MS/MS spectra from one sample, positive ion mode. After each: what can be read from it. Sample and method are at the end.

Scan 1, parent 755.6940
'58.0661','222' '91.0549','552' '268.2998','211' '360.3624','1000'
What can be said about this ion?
Low-mass fragments fit 91.0549 C7H7+, 58.0661 C3H8N+. Often a marker: 91.0549 (benzyl or tropylium); isomers are possible. No formula scored well. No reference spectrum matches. It comes off at 81 s. Collision energy 40.

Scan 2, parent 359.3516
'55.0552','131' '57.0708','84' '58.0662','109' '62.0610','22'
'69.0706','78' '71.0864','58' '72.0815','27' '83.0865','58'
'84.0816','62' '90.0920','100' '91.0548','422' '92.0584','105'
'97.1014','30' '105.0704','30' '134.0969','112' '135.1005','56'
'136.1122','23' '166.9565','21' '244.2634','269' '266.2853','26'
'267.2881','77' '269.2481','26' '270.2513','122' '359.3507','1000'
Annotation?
Low-mass fragments fit 136.1122 C9H14N+, 105.0704 C8H9+, 97.1014 C7H13+, 91.0548 C7H7+, 90.0920 C4H12NO+, 84.0816 C5H10N+, 83.0865 C6H11+, 72.0815 C4H10N+, 71.0864 C5H11+, 69.0706 C5H9+, 62.0610 C2H8NO+, 58.0662 C3H8N+, 57.0708 C4H9+, 55.0552 C4H7+. Often a marker: 91.0548 (benzyl or tropylium); isomers are possible. No formula scored well. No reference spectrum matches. It comes off at 78 s. Collision energy 40.

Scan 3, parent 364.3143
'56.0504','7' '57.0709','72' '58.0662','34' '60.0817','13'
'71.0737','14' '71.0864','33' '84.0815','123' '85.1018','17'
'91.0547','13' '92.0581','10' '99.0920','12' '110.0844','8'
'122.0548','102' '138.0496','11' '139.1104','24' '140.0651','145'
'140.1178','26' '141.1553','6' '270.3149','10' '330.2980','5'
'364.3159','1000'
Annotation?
Low-mass fragments fit 99.0920 C5H11N2+, 91.0547 C7H7+, 85.1018 C6H13+, 84.0815 C5H10N+, 71.0864 C5H11+, 60.0817 C3H10N+, 58.0662 C3H8N+, 57.0709 C4H9+. Often a marker: 84.0815 (lysine or pipecolate immonium); isomers are possible. No formula scored well. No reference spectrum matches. It comes off at 76 s. Collision energy 40.

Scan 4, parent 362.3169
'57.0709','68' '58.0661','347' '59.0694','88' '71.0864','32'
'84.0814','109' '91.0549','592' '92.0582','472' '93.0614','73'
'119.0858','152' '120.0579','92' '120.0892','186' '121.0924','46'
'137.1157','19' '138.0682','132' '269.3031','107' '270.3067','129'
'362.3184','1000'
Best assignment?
Low-mass fragments fit 119.0858 C9H11+, 91.0549 C7H7+, 84.0814 C5H10N+, 71.0864 C5H11+, 58.0661 C3H8N+, 57.0709 C4H9+. Often a marker: 91.0549 (benzyl or tropylium), 84.0814 (lysine or pipecolate immonium); isomers are possible. No formula scored well. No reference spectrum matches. The spectrum may be mixed. It comes off at 75 s. Collision energy 40.

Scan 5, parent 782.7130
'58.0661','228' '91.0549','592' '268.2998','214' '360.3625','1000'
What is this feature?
Low-mass fragments fit 91.0549 C7H7+, 58.0661 C3H8N+. Often a marker: 91.0549 (benzyl or tropylium); isomers are possible. No formula scored well. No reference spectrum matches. It comes off at 81 s. Collision energy 40.

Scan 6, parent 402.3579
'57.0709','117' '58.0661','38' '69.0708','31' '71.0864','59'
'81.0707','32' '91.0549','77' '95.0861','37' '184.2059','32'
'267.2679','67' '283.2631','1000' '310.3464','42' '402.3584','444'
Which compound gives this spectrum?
Composition C23H48NO4+; not identified further. It comes off at 77 s. Collision energy 40.

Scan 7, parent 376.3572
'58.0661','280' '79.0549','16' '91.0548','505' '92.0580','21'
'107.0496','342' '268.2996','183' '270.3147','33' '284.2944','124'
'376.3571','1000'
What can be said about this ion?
Ion C25H46NO+, likely [M]+ of C25H46NO; structure open. Class: Benzene and substituted derivatives. It comes off at 75 s. Collision energy 40.
Possible structures for C25H46NO [M]+ (probability): benzyl-(2-hydroxyhexadecyl)-dimethylazanium, CCCCCCCCCCCCCCC(O)C[N+](C)(C)Cc1ccccc1 (46%) | something else (54%)
Peak assignments: 58.0661: C3H8N+ | 91.0548: C7H7+ | 107.0496: C7H7O+ | 376.3571: C25H46NO+ precursor

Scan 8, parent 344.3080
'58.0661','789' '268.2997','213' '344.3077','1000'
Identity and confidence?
Low-mass fragments fit 58.0661 C3H8N+. Candidate ion formulas, none certain: C21H43ClN+ 0.21. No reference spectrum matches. It comes off at 77 s. Collision energy 40.

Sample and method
Sample origin: Mus musculus
MS platform: Thermo Q Exactive Plus Orbitrap
Study design: Cardiac lipidome changes were profiled in mice after transverse aortic constriction (TAC) or sham surgery at 3 days, 2 weeks and 8 weeks. Hepatocyte-specific and cardiomyocyte-specific Fgf21 knockout mice at 8 weeks post-TAC were compared with floxed controls to separate endocrine from autocrine FGF21 effects.
This injection: time: 8 weeks post-surgery; treatment: sham surgery (control); material: heart; method: positive ion mode, reversed phase C18; genotype: Fgf21 floxed control (wild type)
Project: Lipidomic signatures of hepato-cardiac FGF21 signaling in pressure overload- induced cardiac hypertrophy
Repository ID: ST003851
